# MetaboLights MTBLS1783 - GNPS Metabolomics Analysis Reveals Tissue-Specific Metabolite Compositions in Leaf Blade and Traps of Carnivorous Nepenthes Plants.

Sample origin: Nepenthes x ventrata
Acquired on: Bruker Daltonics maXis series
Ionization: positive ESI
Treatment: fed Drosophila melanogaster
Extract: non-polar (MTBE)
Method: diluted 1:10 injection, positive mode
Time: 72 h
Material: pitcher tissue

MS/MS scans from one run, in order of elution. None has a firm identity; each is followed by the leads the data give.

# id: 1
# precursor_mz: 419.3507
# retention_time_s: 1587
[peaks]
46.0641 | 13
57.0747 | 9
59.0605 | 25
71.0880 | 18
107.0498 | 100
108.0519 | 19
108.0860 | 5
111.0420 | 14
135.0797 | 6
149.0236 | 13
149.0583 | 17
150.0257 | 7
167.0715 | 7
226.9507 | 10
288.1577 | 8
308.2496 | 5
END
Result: Composition C27H47O3+; not identified further. A better scan would help confirm this.

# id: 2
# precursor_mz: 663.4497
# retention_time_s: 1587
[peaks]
57.0684 | 6
135.9296 | 9
170.1102 | 7
172.9805 | 16
200.9552 | 10
222.9669 | 8
251.9226 | 6
264.1521 | 6
283.1706 | 8
325.0034 | 6
327.0942 | 7
364.9378 | 5
376.9425 | 5
383.1418 | 9
384.1386 | 13
439.2029 | 63 C26H32O4P+
440.2054 | 17
441.2158 | 6
444.9454 | 8
495.2661 | 100 C30H40O4P+
495.6972 | 7
496.2675 | 17
497.2736 | 8
551.3251 | 12 C34H48O4P+
553.3292 | 6
607.3825 | 22
641.1490 | 9
663.4540 | 36 C42H64O4P+ precursor
END
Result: Tentatively Tris(2,4-di-tert-butylphenyl)phosphate, CC(C)(C)c1ccc(OP(=O)(Oc2ccc(C(C)(C)C)cc2C(C)(C)C)Oc2ccc(C(C)(C)C)cc2C(C)(C)C)c(C(C)(C)C)c1 or a related isomer (C42H63O4P, [M+H]+). Estimated probability 0.56.
Structure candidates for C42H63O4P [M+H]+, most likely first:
Tris(2,4-di-tert-butylphenyl)phosphate, CC(C)(C)c1ccc(OP(=O)(Oc2ccc(C(C)(C)C)cc2C(C)(C)C)Oc2ccc(C(C)(C)C)cc2C(C)(C)C)c(C(C)(C)C)c1: 23%
tris(2,6-ditert-butylphenyl) phosphate, CC(C)(C)c1cccc(C(C)(C)C)c1OP(=O)(Oc1c(C(C)(C)C)cccc1C(C)(C)C)Oc1c(C(C)(C)C)cccc1C(C)(C)C: 5%
tris(2,5-ditert-butylphenyl) phosphate, CC(C)(C)c1ccc(C(C)(C)C)c(OP(=O)(Oc2cc(C(C)(C)C)ccc2C(C)(C)C)Oc2cc(C(C)(C)C)ccc2C(C)(C)C)c1: 3%
other: 69%

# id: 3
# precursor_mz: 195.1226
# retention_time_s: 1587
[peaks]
45.0129 | 11
45.0336 | 100 C2H5O+
46.0352 | 11
46.0655 | 11
60.0520 | 7
73.0289 | 20 C3H5O2+
79.0534 | 15 C6H7+
89.0592 | 32 C4H9O2+
90.0382 | 11
91.0532 | 11 C7H7+
109.0916 | 8
111.0554 | 11
113.0594 | 11 C6H9O2+
133.0710 | 9
176.1012 | 5
176.1231 | 6
END
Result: Ion C8H19O5+, likely [M+H]+ of C8H18O5; structure open. Estimated probability 0.82.

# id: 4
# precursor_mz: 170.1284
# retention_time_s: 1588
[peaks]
58.0655 | 11 C3H8N+
59.0597 | 56 C2H7N2+
68.0495 | 44 C4H6N+
68.0623 | 11
70.0654 | 36 C4H8N+
79.0528 | 20
80.0726 | 14
81.0695 | 24 C6H9+
81.9865 | 6
82.8915 | 6
84.0811 | 15 C5H10N+
109.0425 | 9
110.9525 | 6
111.0918 | 100 C6H11N2+
112.0467 | 16
113.0008 | 5
127.0746 | 9
141.1045 | 8
END
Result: Ion C8H16N3O+, likely [M+H]+ of C8H15N3O; structure open. Estimated probability 0.78.

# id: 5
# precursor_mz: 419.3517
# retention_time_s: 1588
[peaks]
44.9813 | 6
57.0728 | 11
59.0615 | 10
69.0331 | 6 C4H5O+
71.0875 | 22
90.9800 | 7
107.0486 | 100 C7H7O+
108.0504 | 11
127.1474 | 5 C9H19+
134.1166 | 8
149.0233 | 29
149.0592 | 24 C9H9O2+
150.0372 | 4
150.0575 | 6
183.1184 | 4
187.0052 | 6
226.9483 | 6
349.1338 | 5
END
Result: Ion C27H47O3+, likely [M+H]+ of C27H46O3; structure open. A better scan would help confirm this. Estimated probability 0.92.
Structure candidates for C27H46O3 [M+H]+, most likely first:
octadecyl 3-(4-hydroxyphenyl)propanoate, CCCCCCCCCCCCCCCCCCOC(=O)CCc1ccc(O)cc1: 30%
3-(4-octadecoxyphenyl)propanoic acid, CCCCCCCCCCCCCCCCCCOc1ccc(CCC(=O)O)cc1: 3%
other: 67%

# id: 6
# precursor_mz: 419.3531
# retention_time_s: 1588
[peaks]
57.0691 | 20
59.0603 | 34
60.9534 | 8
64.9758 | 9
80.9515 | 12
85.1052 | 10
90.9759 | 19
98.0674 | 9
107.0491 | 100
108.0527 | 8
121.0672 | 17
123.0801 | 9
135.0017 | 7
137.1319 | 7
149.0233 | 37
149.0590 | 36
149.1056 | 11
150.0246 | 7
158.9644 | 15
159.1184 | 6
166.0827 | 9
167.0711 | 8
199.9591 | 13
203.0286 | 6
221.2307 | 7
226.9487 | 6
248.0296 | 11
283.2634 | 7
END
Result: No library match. No formula scored well. Small ions: 137.1319 C10H17+, 123.0801 C8H11O+, 107.0491 C7H7O+, 59.0603 C2H7N2+, 57.0691 C4H9+.

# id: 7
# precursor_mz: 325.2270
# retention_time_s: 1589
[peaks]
59.0606 | 5 C2H7N2+
84.0812 | 14 C5H10N+
85.9214 | 5
86.0039 | 4
86.0968 | 31 C5H12N+
87.0444 | 5
90.9782 | 5
91.0534 | 100 C7H7+ benzyl/tropylium
92.0557 | 11
98.9832 | 27
112.0795 | 5
151.1033 | 4
184.9003 | 4
233.1639 | 33 C14H21N2O+
325.2272 | 18 C21H29N2O+ precursor
END
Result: Likely Denatonium, CC[N+](CC)(CC(=O)Nc1c(C)cccc1C)Cc1ccccc1 (C21H29N2O, [M]+). Class: Carboxylic acids and derivatives. Estimated probability 0.86.
Structure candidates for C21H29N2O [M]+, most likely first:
Denatonium, CC[N+](CC)(CC(=O)Nc1c(C)cccc1C)Cc1ccccc1: 86%
other: 14%

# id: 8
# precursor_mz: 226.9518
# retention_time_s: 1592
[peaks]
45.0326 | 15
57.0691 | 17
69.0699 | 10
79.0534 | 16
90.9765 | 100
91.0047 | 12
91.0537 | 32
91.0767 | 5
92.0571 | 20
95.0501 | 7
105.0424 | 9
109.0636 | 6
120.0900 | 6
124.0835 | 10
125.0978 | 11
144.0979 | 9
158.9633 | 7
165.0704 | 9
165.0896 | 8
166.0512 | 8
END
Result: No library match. No formula scored well.

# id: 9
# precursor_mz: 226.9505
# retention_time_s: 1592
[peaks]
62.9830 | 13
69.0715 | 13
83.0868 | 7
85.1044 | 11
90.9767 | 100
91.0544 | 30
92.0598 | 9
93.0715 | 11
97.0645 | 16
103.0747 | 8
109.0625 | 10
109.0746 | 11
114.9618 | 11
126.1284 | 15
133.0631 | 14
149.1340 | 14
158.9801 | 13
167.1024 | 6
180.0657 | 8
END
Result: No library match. No formula scored well.

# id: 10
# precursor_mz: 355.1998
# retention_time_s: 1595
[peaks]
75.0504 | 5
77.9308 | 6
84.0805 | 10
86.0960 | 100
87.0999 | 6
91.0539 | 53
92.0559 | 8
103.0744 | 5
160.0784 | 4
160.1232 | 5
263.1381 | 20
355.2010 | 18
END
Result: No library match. Formula candidates: C21H27N2O3+ (score 0.41, explains 43%). Small ions: 91.0539 C7H7+, 86.0960 C5H12N+, 84.0805 C5H10N+. Commonly read as 91.0539 (benzyl or tropylium), 86.0960 (leucine or isoleucine immonium), though other structures fit.

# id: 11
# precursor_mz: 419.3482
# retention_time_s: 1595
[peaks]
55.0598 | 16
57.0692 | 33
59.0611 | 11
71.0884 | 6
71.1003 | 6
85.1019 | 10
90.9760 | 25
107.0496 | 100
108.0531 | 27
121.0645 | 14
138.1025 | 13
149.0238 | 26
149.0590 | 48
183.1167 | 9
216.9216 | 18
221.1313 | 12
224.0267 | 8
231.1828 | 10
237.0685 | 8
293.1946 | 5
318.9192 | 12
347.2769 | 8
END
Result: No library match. No formula scored well. Small ions: 138.1025 C7H12N3+, 121.0645 C8H9O+, 107.0496 C7H7O+, 57.0692 C4H9+.

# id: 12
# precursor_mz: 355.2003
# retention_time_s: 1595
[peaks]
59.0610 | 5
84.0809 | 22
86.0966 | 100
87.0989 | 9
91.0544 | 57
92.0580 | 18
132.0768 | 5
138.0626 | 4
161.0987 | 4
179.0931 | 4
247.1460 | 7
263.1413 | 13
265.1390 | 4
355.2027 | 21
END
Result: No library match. No formula scored well. Small ions: 91.0544 C7H7+, 86.0966 C5H12N+, 84.0809 C5H10N+. Commonly read as 91.0544 (benzyl or tropylium), 86.0966 (leucine or isoleucine immonium), 84.0809 (lysine or pipecolate immonium), though other structures fit.

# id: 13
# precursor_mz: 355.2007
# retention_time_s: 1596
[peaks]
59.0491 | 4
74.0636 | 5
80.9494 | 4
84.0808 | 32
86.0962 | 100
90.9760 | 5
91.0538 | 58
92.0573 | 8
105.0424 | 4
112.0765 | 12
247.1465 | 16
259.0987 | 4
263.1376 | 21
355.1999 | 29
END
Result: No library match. Formula candidates: C21H27N2O3+ (score 0.80, explains 61%). Top candidate: [M+H]+ of C21H26N2O3. Under C21H27N2O3+: peaks explained: 263.1376 C14H19N2O3+, 91.0538 C7H7+, 86.0962 C5H12N+, 84.0808 C5H10N+, 59.0491 C3H7O+.

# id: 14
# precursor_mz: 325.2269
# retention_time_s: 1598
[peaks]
56.0505 | 6
74.0984 | 5
77.0403 | 4
84.0803 | 14 C5H10N+
86.0960 | 73 C5H12N+
91.0540 | 100 C7H7+ benzyl/tropylium
91.0890 | 5
92.0565 | 7
96.0770 | 5
98.9834 | 25
134.0966 | 5 C9H12N+
135.0792 | 5 C9H11O+
145.0720 | 5
165.0959 | 4
233.1668 | 17
325.2287 | 19 C21H29N2O+ precursor
END
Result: Likely Denatonium, CC[N+](CC)(CC(=O)Nc1c(C)cccc1C)Cc1ccccc1 (C21H29N2O, [M]+). Class: Carboxylic acids and derivatives. A better scan would help confirm this. Estimated probability 0.84.
Structure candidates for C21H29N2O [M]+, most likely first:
Denatonium, CC[N+](CC)(CC(=O)Nc1c(C)cccc1C)Cc1ccccc1: 84%
other: 16%

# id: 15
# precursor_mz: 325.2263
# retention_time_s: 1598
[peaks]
57.0713 | 5
77.0165 | 5
84.0807 | 20 C5H10N+
86.0963 | 61 C5H12N+
91.0539 | 100 C7H7+ benzyl/tropylium
92.0579 | 16
98.9839 | 30
132.0779 | 5
135.0785 | 4
163.1107 | 5 C11H15O+
174.1000 | 5
174.9910 | 5
186.2186 | 8
223.0948 | 13
227.0837 | 5
233.1655 | 27
234.1690 | 6
266.2810 | 4
325.2247 | 16 C21H29N2O+ precursor
END
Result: Likely Denatonium, CC[N+](CC)(CC(=O)Nc1c(C)cccc1C)Cc1ccccc1 (C21H29N2O, [M]+). Class: Carboxylic acids and derivatives. A better scan would help confirm this. Estimated probability 0.84.
Structure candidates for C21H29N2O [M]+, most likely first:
Denatonium, CC[N+](CC)(CC(=O)Nc1c(C)cccc1C)Cc1ccccc1: 84%
other: 16%

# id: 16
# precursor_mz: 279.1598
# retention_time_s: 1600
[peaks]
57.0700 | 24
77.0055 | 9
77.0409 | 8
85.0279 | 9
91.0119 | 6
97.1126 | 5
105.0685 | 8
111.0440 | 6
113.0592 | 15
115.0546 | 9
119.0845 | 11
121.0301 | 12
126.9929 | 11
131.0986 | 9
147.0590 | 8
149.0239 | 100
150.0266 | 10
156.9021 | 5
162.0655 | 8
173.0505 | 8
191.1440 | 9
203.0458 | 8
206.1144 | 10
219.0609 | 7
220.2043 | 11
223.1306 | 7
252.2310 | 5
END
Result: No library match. No formula scored well. Small ions: 115.0546 C9H7+, 111.0440 C6H7O2+, 85.0279 C4H5O2+, 57.0700 C4H9+.

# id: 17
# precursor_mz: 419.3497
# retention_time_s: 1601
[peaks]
57.0699 | 16 C4H9+
59.0611 | 7
71.0847 | 24 C5H11+
77.0374 | 6 C6H5+
94.0728 | 9
104.0061 | 6
107.0486 | 100 C7H7O+
121.0610 | 9
133.0882 | 7
149.0230 | 18
149.0582 | 18
176.1125 | 6
216.9240 | 11
226.9517 | 9
281.1614 | 9
293.1818 | 5
352.8996 | 6
END
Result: Ion C27H47O3+, likely [M+H]+ of C27H46O3; structure open. A better scan would help confirm this. Estimated probability 0.91.
Structure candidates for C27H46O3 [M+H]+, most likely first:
octadecyl 3-(4-hydroxyphenyl)propanoate, CCCCCCCCCCCCCCCCCCOC(=O)CCc1ccc(O)cc1: 39%
other: 61%

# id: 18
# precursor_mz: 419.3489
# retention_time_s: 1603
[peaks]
57.0729 | 6
59.0612 | 15
59.0781 | 8
69.8972 | 4
77.0371 | 4
80.9474 | 12
85.1007 | 8 C6H13+
89.0574 | 7
97.0648 | 4 C6H9O+
100.0529 | 8
105.0265 | 4
107.0488 | 100 C7H7O+
108.0513 | 6
113.1321 | 6 C8H17+
121.0689 | 7
127.1451 | 6
147.1194 | 5
149.0244 | 19
149.0611 | 25
150.0638 | 6
158.9603 | 6
226.9534 | 9
234.9464 | 5
251.1121 | 5
323.2498 | 4
337.1258 | 4
347.1081 | 4
END
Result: Ion C27H47O3+, likely [M+H]+ of C27H46O3; structure open. Class: Fatty Acyls. A better scan would help confirm this. Estimated probability 0.90.
Structure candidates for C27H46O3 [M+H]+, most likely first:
octadecyl 3-(4-hydroxyphenyl)propanoate, CCCCCCCCCCCCCCCCCCOC(=O)CCc1ccc(O)cc1: 29%
other: 71%

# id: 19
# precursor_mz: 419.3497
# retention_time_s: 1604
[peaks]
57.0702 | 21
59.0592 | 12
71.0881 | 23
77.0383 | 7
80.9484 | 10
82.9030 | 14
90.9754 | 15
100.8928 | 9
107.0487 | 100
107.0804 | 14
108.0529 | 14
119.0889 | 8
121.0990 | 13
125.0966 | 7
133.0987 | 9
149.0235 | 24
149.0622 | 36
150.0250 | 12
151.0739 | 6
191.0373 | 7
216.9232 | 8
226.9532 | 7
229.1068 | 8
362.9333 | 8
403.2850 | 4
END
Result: Composition C27H47O3+; not identified further. A better scan would help confirm this. Some main peaks are unassigned, so the spectrum may be mixed.
